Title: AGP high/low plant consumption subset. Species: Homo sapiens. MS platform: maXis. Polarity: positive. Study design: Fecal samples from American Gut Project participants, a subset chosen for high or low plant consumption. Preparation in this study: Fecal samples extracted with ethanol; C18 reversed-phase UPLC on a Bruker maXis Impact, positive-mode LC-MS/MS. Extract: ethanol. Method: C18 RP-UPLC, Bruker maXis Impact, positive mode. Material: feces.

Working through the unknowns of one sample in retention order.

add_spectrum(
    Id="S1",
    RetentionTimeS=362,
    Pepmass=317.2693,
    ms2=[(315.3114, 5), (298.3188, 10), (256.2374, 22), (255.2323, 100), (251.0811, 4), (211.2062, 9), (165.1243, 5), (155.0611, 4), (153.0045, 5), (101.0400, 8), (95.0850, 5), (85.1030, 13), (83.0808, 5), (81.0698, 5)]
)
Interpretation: Ion formula probably C18H37O4+. This scan alone may not settle the call.

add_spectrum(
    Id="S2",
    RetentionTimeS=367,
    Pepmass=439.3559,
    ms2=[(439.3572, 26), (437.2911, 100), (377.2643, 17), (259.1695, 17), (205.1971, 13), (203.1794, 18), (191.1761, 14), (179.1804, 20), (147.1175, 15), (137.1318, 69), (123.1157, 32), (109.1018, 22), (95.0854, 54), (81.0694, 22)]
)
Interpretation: Composition C30H47O2+; not identified further.

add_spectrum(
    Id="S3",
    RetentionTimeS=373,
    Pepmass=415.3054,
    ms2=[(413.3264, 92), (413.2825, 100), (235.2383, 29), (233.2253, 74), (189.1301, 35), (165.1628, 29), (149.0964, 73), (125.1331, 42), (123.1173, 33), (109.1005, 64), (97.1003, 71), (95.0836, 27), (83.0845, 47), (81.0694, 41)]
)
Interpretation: Ion formula probably C23H43O6+. Another ion of the same compound would help confirm this. Estimated probability 0.75.
Annotated peaks: 81.0694 C6H9+ | 83.0845 C6H11+ | 97.1003 C7H13+ | 109.1005 C8H13+ | 123.1173 C9H15+ | 149.0964 C10H13O+ | 165.1628 C12H21+ | 233.2253 C17H29+ (loss of C6H14O6)

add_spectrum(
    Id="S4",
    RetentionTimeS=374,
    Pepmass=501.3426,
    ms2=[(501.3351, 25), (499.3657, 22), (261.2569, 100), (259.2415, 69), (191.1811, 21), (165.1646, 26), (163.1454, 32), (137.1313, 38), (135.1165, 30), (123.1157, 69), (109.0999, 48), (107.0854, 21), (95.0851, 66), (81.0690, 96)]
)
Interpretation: Ion formula probably C27H49O8+. Another ion of the same compound would help confirm this. Estimated probability 0.68.
Annotated peaks: 81.0690 C6H9+ | 95.0851 C7H11+ | 107.0854 C8H11+ | 109.0999 C8H13+ | 123.1157 C9H15+ | 135.1165 C10H15+ | 137.1313 C10H17+ | 259.2415 C19H31+ | 261.2569 C19H33+ | 501.3351 precursor

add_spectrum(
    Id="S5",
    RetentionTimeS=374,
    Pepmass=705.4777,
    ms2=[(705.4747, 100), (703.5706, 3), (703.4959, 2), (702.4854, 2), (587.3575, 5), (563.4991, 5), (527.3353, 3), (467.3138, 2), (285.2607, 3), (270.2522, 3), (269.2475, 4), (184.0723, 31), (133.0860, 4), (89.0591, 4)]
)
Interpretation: Fragments with one fitting formula: 133.0860 C6H13O3+, 89.0591 C4H9O2+.

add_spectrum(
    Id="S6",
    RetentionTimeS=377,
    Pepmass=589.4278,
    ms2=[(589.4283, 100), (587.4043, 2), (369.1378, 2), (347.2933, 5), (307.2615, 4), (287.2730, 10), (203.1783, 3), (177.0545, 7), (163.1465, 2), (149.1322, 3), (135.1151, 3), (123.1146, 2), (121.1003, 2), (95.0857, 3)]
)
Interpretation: Fragments with one fitting formula: 149.1322 C11H17+, 121.1003 C9H13+, 95.0857 C7H11+.

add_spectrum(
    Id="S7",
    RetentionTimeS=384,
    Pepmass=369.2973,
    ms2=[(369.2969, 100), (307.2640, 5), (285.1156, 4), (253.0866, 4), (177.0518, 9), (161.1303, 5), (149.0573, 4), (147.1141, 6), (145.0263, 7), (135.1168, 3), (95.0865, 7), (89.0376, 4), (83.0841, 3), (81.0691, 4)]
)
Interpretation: Ion formula probably C20H42NaO4+. Another ion of the same compound would help confirm this.

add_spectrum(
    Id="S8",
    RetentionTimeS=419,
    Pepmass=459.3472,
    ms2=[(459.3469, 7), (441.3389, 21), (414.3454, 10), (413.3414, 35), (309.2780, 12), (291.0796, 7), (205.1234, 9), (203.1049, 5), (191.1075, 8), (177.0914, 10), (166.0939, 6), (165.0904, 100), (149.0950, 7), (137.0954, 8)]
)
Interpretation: Ion formula probably C29H47O4+. Another ion of the same compound would help confirm this. Estimated probability 0.59.
Annotated peaks: 137.0954 C9H13O+ | 149.0950 C10H13O+ | 165.0904 C10H13O2+ | 309.2780 C20H37O2+ (loss of C9H10O2) | 413.3414 C28H45O2+ (loss of CH2O2) | 459.3469 precursor
